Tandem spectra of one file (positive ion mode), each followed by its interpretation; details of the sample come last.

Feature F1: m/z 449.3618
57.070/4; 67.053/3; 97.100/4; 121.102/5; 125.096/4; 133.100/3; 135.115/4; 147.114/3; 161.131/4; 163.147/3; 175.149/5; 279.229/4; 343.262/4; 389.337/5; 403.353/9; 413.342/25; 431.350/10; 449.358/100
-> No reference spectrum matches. Formula: undetermined. Mass differences fit H2O to 431.350. Small ions: 125.096 C8H13O+, 97.100 C7H13+, 57.070 C4H9+.

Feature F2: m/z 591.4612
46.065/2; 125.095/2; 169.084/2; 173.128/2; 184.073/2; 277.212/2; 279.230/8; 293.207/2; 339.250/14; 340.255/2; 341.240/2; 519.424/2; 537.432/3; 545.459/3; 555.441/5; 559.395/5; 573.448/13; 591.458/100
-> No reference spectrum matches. Formula: undetermined. Mass differences fit H2O to 573.448. Small ions: 173.128 C8H17N2O2+, 46.065 C2H8N+.

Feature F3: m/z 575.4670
67.055/8; 81.070/11 <C6H9+>; 95.085/11 <C7H11+>; 109.101/7 <C8H13+>; 139.110/6; 185.116/6 <C10H17O3+>; 223.167/5; 277.215/5 <C18H29O2+>; 279.230/18 <C18H31O2+>; 389.338/11; 445.366/6 <C29H49O3+>; 447.348/8; 461.362/17 <C29H49O4+>; 463.376/17 <C29H51O4+>; 521.431/6; 539.445/14 <C36H59O3+>; 557.454/100 <C36H61O4+>; 558.458/10
-> Ion formula probably C36H63O5+. This spectrum alone may not be enough to confirm it. Confidence 0.57.

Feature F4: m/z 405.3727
57.070/12 <C4H9+>; 67.055/20 <C5H7+>; 69.070/13 <C5H9+>; 71.086/10 <C5H11+>; 81.070/35 <C6H9+>; 83.086/12 <C6H11+>; 95.085/35 <C7H11+>; 97.102/15 <C7H13+>; 109.101/20 <C8H13+>; 111.116/7 <C8H15+>; 123.116/21 <C9H15+>; 137.132/10 <C10H17+>; 165.163/10 <C12H21+>; 179.179/10 <C13H23+>; 279.230/14; 293.246/11 <C19H33O2+>; 321.278/14 <C21H37O2+>; 405.371/100 <precursor>
-> Likely formula C27H48O2 ([M+H]+, ion C27H49O2+). Likely class: Fatty Acyls. Confidence 0.88.

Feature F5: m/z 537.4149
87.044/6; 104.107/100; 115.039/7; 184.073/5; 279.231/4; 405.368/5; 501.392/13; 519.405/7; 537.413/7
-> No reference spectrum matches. Formula: undetermined. Mass differences fit 2 H2O to 501.392. Small ions: 115.039 C5H7O3+, 104.107 C5H14NO+, 87.044 C4H7O2+. Often a marker: 104.107 (choline); isomers are possible.

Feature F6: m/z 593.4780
69.070/13 <C5H9+>; 74.097/11; 123.116/13 <C9H15+>; 139.111/16 <C9H15O+>; 171.116/11 <C13H15+>; 185.116/17 <C10H17O3+>; 277.214/20; 279.230/38 <C18H31O2+>; 389.339/33 <C26H45O2+>; 393.313/11; 403.355/15 <C27H47O2+>; 411.326/17; 449.361/15 <C28H49O4+>; 521.432/14 <C36H57O2+>; 539.442/29; 557.456/100 <C36H61O4+>; 558.459/11; 575.466/60 <C36H63O5+>
-> Ion formula probably C36H65O6+. Confidence 0.74.

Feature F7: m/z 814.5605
184.073/100 <C5H15NO4P+>; 646.407/32 <C33H61NO9P+>; 647.409/6; 778.538/70 <C44H77NO8P+>; 779.538/12; 796.547/56 <C44H79NO9P+>; 797.551/10; 814.557/58 <precursor>
-> Tentatively the lipid PC O-36:5;O3 (C44H80NO10P, [M+H]+). Confidence 0.56.

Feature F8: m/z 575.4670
81.070/12 <C6H9+>; 83.085/10 <C6H11+>; 95.085/15 <C7H11+>; 97.101/9 <C7H13+>; 121.101/10 <C9H13+>; 123.117/10 <C9H15+>; 139.112/27 <C9H15O+>; 171.099/14; 185.116/30 <C10H17O3+>; 279.231/56 <C18H31O2+>; 305.244/17; 373.348/12; 389.340/18 <C26H45O2+>; 425.340/9; 461.359/25; 539.441/12; 557.453/100 <C36H61O4+>; 558.457/16
-> Ion formula probably C36H63O5+. This spectrum alone may not be enough to confirm it. Confidence 0.65.

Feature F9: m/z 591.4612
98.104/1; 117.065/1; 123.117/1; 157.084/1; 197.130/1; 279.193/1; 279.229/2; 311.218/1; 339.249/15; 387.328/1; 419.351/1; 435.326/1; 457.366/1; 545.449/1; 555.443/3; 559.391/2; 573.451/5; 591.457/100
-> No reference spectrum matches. Formula: undetermined. Mass differences fit H2O to 573.451. Small ions: 123.117 C9H15+.

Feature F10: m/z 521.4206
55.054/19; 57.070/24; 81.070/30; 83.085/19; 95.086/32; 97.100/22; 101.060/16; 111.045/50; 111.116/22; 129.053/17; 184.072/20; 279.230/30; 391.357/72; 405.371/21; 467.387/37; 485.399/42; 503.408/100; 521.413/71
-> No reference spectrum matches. Formula: undetermined. Mass differences fit H2O to 503.408, 2 H2O to 485.399, 3 H2O to 467.387. Small ions: 111.116 C8H15+, 95.086 C7H11+, 83.085 C6H11+, 81.070 C6H9+, 57.070 C4H9+, 55.054 C4H7+.

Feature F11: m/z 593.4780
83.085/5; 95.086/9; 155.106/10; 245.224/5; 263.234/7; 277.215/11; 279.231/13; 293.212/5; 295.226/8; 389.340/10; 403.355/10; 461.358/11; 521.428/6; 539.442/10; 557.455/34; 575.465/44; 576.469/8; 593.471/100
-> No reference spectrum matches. Candidate ion formulas, none certain: C37H61N4O2+ 0.10. Mass differences fit H2O to 575.465, 2 H2O to 557.455. Small ions: 83.085 C6H11+.

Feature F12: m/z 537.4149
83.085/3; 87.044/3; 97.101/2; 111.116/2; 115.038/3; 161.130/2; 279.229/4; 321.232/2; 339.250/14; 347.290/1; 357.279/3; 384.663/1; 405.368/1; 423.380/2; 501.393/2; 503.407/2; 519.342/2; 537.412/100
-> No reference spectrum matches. Formula: undetermined. Mass differences fit 2 H2O to 501.393. Small ions: 115.038 C5H7O3+, 111.116 C8H15+, 97.101 C7H13+, 87.044 C4H7O2+, 83.085 C6H11+.

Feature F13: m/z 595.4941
81.070/17 <C6H9+>; 97.102/15 <C7H13+>; 109.101/13 <C8H13+>; 139.111/15 <C9H15O+>; 171.100/13 <C9H15O3+>; 185.116/29 <C10H17O3+>; 277.214/12; 279.230/45 <C18H31O2+>; 316.199/12; 391.354/15; 405.369/34; 435.344/21 <C27H47O4+>; 447.382/12 <C29H51O3+>; 541.459/17 <C36H61O3+>; 559.468/89; 560.475/15; 577.479/100 <C36H65O5+>; 578.482/13
-> Ion formula probably C36H67O6+. Confidence 0.69.
Structure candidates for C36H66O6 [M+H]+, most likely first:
- CCCCCCC1C=CC(CCCCCCCC(=O)O)C(C(O)C(O)CCCCCCCC(=O)O)C1CCCCCC (in silico) 13%
- CCCCCCC(O)CC=CCCCCCCC(C(=O)O)C(=CCC(O)CCCCCC)CCCCCCCC(=O)O 4%
- CCCCCCC(O)CC=CCCCCCCC(C(=O)O)C(=CCCCCCCCCO)CCCCCCCC(=O)O 4%
- not listed 79%

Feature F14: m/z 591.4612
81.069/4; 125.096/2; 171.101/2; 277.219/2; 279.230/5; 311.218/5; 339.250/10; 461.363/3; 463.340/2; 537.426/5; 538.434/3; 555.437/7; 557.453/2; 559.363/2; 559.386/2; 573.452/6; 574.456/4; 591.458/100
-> Ion formula probably C36H63O6+.

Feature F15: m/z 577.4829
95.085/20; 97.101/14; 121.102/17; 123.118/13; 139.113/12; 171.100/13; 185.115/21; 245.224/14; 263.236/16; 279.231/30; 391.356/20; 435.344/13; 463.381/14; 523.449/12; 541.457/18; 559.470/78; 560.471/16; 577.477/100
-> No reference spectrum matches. Candidate ion formulas, none certain: C36H65O5+ 0.95. Top candidate: [M+H]+ of C36H64O5. Under C36H65O5+: fragment formulas: 559.470 C36H63O4+, 523.449 C36H59O2+, 435.344 C27H47O4+, 391.356 C26H47O2+, 279.231 C18H31O2+, 263.236 C18H31O+, 171.100 C9H15O3+, 121.102 C9H13+, 97.101 C7H13+, 95.085 C7H11+. Mass differences fit H2O to 559.470, 3 H2O to 523.449.

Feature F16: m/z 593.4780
81.070/5 <C6H9+>; 83.086/3 <C6H11+>; 95.085/3 <C7H11+>; 97.102/3 <C7H13+>; 155.106/5 <C9H15O2+>; 161.131/2 <C12H17+>; 171.101/3 <C9H15O3+>; 245.223/3; 277.216/7 <C18H29O2+>; 279.229/7; 389.342/4; 403.357/6 <C27H47O2+>; 511.455/2; 539.446/5 <C36H59O3+>; 557.453/13 <C36H61O4+>; 575.467/21 <C36H63O5+>; 576.469/2; 593.473/100 <precursor>
-> Ion formula probably C36H65O6+. Confidence 0.83.

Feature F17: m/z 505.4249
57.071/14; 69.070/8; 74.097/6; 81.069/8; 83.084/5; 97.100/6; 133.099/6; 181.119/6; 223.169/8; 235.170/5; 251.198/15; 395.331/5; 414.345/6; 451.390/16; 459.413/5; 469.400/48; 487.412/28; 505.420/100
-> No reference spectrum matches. Formula: undetermined. Mass differences fit H2O to 487.412. Small ions: 81.069 C6H9+, 69.070 C5H9+.

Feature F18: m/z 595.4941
81.070/9 <C6H9+>; 83.086/9 <C6H11+>; 97.101/12 <C7H13+>; 139.112/8 <C9H15O+>; 169.122/7 <C10H17O2+>; 185.116/25 <C10H17O3+>; 263.236/12 <C18H31O+>; 277.215/16 <C18H29O2+>; 279.230/18 <C18H31O2+>; 375.362/13 <C26H47O+>; 391.356/52 <C26H47O2+>; 403.357/11 <C27H47O2+>; 405.372/27 <C27H49O2+>; 435.347/39 <C27H47O4+>; 541.460/8 <C36H61O3+>; 559.472/100 <C36H63O4+>; 560.474/11; 577.481/51 <C36H65O5+>
-> Likely formula C36H66O6 ([M+H]+, ion C36H67O6+). Confidence 0.83.

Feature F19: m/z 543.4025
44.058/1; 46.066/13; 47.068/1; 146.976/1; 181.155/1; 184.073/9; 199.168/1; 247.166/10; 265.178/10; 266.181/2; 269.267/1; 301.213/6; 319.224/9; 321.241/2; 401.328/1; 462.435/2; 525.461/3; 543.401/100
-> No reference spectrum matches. Formula: undetermined. Small ions: 46.066 C2H8N+.

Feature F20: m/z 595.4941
81.070/11 <C6H9+>; 83.085/19 <C6H11+>; 97.101/18 <C7H13+>; 139.111/14 <C9H15O+>; 185.116/41 <C10H17O3+>; 263.235/14; 277.215/12 <C18H29O2+>; 279.231/48 <C18H31O2+>; 316.201/20; 375.361/13 <C26H47O+>; 391.354/34; 405.372/30 <C27H49O2+>; 435.346/45 <C27H47O4+>; 541.460/12 <C36H61O3+>; 559.470/84 <C36H63O4+>; 560.473/11; 577.482/100 <C36H65O5+>; 578.485/11
-> Likely formula C36H66O6 ([M+H]+, ion C36H67O6+). Confidence 0.83.

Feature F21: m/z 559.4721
57.071/2; 95.086/5 <C7H11+>; 100.112/3; 102.128/2; 109.103/3; 133.102/2 <C10H13+>; 165.090/9 <C10H13O2+>; 175.147/2 <C13H19+>; 265.177/2; 277.211/2; 317.206/18; 333.278/3 <C22H37O2+>; 417.370/3 <C28H49O2+>; 428.363/2 <C29H48O2+•>; 463.376/4 <C29H51O4+>; 523.446/4; 541.459/11 <C36H61O3+>; 559.470/100 <precursor>
-> Ion formula probably C36H63O4+. Confidence 0.74.

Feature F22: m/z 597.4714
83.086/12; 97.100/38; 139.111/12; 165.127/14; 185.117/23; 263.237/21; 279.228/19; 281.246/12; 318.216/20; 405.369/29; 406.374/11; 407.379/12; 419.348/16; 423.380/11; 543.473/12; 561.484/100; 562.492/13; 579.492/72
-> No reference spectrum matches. Formula: undetermined. Small ions: 97.100 C7H13+, 83.086 C6H11+.

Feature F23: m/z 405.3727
57.071/9 <C4H9+>; 67.054/18 <C5H7+>; 69.070/9 <C5H9+>; 81.070/59 <C6H9+>; 83.087/15; 95.086/49 <C7H11+>; 97.102/6 <C7H13+>; 109.101/19 <C8H13+>; 123.117/14 <C9H15+>; 137.133/11 <C10H17+>; 165.163/11 <C12H21+>; 179.178/10 <C13H23+>; 195.137/7 <C12H19O2+>; 265.214/7; 279.233/10; 293.246/17 <C19H33O2+>; 387.354/6; 405.371/100 <precursor>
-> Likely formula C27H48O2 ([M+H]+, ion C27H49O2+). Confidence 0.86.

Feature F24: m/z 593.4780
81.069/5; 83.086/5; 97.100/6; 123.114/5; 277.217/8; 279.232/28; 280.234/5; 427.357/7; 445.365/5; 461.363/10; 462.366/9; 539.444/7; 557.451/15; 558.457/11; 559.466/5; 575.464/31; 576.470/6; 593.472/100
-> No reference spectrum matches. Formula: undetermined. Mass differences fit 3 H2O to 539.444. Small ions: 97.100 C7H13+, 81.069 C6H9+.

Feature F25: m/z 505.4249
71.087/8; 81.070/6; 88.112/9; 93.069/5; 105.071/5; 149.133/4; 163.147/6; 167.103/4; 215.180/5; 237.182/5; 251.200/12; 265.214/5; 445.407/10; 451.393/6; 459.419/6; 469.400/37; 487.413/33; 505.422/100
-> Ion formula probably C32H57O4+.

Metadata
Source: Homo sapiens
Acquired on: 6545 Q-TOF LC/MS
Data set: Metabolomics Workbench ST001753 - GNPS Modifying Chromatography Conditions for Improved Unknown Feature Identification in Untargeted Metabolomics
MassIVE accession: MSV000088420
